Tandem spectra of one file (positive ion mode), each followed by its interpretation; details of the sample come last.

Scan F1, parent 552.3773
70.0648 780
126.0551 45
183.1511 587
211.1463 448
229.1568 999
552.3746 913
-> Ion formula probably C28H50N5O6+. Class: Carboxylic acids and derivatives. Retention time: 6.5 min.

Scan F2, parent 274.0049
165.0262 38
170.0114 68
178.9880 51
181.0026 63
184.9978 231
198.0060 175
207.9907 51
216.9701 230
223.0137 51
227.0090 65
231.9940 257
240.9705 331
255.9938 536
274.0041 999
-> Mass differences fit H2O to 255.9938, C2H2O to 231.9940. [M+H]+ of C10H11NO2S3, probably 7-hydroxy-5,8-bis(methylsulanyl)-4H-1,4-benzothiazin-3-one, CSc1cc(O)c(SC)c2c1NC(=O)CS2. Retention time: 6.7 min.

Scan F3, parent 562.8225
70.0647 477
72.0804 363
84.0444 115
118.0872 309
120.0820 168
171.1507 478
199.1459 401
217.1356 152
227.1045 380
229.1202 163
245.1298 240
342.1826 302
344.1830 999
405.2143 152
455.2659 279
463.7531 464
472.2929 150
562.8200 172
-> Low-mass fragments fit 118.0872 C5H12NO2+, 72.0804 C4H10N+, 70.0647 C4H8N+. Commonly read as 70.0647 (proline immonium), though other structures fit. Retention time: 6.7 min.

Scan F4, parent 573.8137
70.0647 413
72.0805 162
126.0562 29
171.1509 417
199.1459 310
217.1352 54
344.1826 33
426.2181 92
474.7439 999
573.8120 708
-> Low-mass fragments fit 72.0805 C4H10N+, 70.0647 C4H8N+. Commonly read as 70.0647 (proline immonium), though other structures fit. Retention time: 6.7 min.

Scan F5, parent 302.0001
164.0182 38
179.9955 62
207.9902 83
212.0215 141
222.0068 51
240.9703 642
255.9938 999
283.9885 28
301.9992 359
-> Likely metal adduct ion. Retention time: 7.0 min.

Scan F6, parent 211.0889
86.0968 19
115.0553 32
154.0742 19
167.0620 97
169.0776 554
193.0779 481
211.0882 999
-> Mass differences fit H2O to 193.0779, C2H2O to 169.0776. Candidate ion formulas, none certain: C10H15N2OS+ (score 0.80, explains 94%); C12H16ClO+ (score 0.09, explains 88%). Top candidate: [M+H]+ of C10H14N2OS. Retention time: 7.6 min.

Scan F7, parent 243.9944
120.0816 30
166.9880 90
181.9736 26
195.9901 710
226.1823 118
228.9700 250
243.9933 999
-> Mass differences fit CH4S to 195.9901. Likely formula C9H9NOS3 ([M+H]+, ion C9H10NOS3+). Retention time: 7.8 min.

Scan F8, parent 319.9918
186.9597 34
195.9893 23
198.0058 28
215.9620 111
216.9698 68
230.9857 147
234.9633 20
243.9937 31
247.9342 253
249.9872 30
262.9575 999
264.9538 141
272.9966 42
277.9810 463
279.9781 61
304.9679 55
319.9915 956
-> Likely inorganic or metal-containing ion. Retention time: 8.6 min.

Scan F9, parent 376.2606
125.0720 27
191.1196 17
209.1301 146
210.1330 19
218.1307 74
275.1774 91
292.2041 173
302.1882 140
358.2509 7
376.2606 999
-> Ion formula C21H34N3O3+; adduct and structure open. Class: Benzene and substituted derivatives. Retention time: 9.5 min.

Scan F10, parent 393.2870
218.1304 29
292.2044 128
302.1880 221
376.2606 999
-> Mass differences fit NH3 to 376.2606. [M+NH4]+ of C21H33N3O3; best candidate, uncertain: CC(C)(C)C(=O)Nc1cc(NC(=O)C(C)(C)C)cc(NC(=O)C(C)(C)C)c1. Retention time: 9.6 min.
Ranked candidates for C21H33N3O3 [M+NH4]+: 0.65 CC(C)(C)C(=O)Nc1cc(NC(=O)C(C)(C)C)cc(NC(=O)C(C)(C)C)c1; 0.35 other

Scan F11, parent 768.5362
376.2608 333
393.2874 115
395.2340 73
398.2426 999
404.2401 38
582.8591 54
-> Ion formula probably C42H70N7O6+. This ion alone may not settle the call. Retention time: 9.6 min.

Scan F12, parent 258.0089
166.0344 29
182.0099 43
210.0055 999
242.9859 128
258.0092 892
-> Mass differences fit CH4S to 210.0055. Ion formula probably C10H12NOS3+. Retention time: 9.6 min.

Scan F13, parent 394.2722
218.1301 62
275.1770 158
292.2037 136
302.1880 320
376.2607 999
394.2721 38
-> Mass differences fit H2O to 376.2607. Likely formula C21H35N3O4 ([M+H]+, ion C21H36N3O4+). Retention time: 9.6 min.
Ranked candidates for C21H35N3O4 [M+H]+: 0.10 CC(C)(C)C(=O)NCC1OC(Cc2cc(CN3CCCCC3)on2)CCC1O (in silico); 0.90 other

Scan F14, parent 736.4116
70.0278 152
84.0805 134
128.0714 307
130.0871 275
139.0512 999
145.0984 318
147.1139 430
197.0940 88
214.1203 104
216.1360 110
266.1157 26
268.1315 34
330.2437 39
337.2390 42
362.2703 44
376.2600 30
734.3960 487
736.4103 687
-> Low-mass fragments fit 84.0805 C5H10N+, 70.0278 C3H4NO+. Retention time: 9.6 min.

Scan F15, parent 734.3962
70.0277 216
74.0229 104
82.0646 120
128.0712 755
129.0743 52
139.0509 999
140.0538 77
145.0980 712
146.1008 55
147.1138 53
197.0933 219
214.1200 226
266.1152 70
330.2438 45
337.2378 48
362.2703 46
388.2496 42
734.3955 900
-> Low-mass fragments fit 74.0229 C2H4NO2+, 70.0277 C3H4NO+. Retention time: 9.7 min.

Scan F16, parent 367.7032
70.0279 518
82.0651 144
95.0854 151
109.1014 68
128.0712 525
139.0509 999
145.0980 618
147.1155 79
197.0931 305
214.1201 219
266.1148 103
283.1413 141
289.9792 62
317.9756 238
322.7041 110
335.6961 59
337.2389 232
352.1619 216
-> Low-mass fragments fit 109.1014 C8H13+, 70.0279 C3H4NO+. Retention time: 9.7 min.

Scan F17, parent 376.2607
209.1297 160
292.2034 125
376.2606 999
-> [M+H]+ of C21H33N3O3; best candidate, uncertain: CC(C)(C)C(=O)Nc1cc(NC(=O)C(C)(C)C)cc(NC(=O)C(C)(C)C)c1. Retention time: 9.8 min.
Ranked candidates for C21H33N3O3 [M+H]+: 0.53 CC(C)(C)C(=O)Nc1cc(NC(=O)C(C)(C)C)cc(NC(=O)C(C)(C)C)c1; 0.12 N-[3,5-bis(3-methylbutanoylamino)phenyl]-3-methylbutanamide, CC(C)CC(=O)Nc1cc(NC(=O)CC(C)C)cc(NC(=O)CC(C)C)c1; 0.35 other

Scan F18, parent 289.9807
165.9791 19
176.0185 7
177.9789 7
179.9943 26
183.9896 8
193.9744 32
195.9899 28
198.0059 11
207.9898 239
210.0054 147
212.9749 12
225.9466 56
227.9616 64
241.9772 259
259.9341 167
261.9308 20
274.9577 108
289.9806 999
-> Likely inorganic or metal-containing ion. Retention time: 10.0 min.

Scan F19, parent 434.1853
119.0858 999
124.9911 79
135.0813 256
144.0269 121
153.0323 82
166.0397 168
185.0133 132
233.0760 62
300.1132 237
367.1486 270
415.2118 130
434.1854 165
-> Low-mass fragments fit 119.0858 C9H11+. Retention time: 10.2 min.

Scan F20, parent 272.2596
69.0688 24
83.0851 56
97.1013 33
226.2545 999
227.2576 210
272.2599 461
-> Mass differences fit CH2O2 to 226.2545. [M+H]+ of C16H33NO2; a weak lead is 2-aminohexadecanoic acid, CCCCCCCCCCCCCCC(N)C(=O)O or something close to it. Class: Carboxylic acids and derivatives. Retention time: 10.5 min.
Ranked candidates for C16H33NO2 [M+H]+: 0.53 2-aminohexadecanoic acid, CCCCCCCCCCCCCCC(N)C(=O)O; 0.47 other

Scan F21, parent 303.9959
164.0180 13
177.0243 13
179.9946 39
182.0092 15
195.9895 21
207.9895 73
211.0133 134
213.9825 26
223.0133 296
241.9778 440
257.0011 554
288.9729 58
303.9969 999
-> Candidate ion formulas, none certain: C10H11ClN3O2S2+ (score 0.22, explains 100%). Retention time: 10.9 min.

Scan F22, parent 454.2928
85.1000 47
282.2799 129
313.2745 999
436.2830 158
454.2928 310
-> Mass differences fit H2O to 436.2830, C2H8NO4P to 313.2745. A weak lead: LPE 16:0, C21H44NO7P, [M+H]+. Retention time: 11.7 min.

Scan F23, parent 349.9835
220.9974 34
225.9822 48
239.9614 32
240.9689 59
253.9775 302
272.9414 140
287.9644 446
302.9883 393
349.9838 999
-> Likely inorganic or metal-containing ion. Retention time: 12.0 min.

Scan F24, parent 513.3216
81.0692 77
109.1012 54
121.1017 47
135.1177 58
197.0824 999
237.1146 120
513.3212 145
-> Low-mass fragments fit 135.1177 C10H15+, 109.1012 C8H13+. Candidate ion formulas, none certain: C28H49O6S+ (score 0.08, explains 100%). Retention time: 15.0 min.

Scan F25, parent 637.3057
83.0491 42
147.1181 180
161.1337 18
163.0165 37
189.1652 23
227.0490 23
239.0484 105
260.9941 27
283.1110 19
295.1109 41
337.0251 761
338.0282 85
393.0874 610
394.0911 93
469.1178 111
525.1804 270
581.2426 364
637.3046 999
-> Mass differences fit C4H8 to 581.2426. Ion formula probably C33H51O8P2+. Retention time: 15.8 min.
Ranked candidates for C33H50O8P2 [M+H]+: 0.47 CC(C)(C)c1ccc(OP2(=O)OCC3(CO2)COP(=O)(Oc2ccc(C(C)(C)C)cc2C(C)(C)C)OC3)c(C(C)(C)C)c1; 0.53 other

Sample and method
Organism or sample type: Burkholderia cenocepacia
Acquired on: impact II
Sample metadata: extract: ethyl acetate; time: 48 h; treatment: untreated control; medium: LB; strain: J21315
Title: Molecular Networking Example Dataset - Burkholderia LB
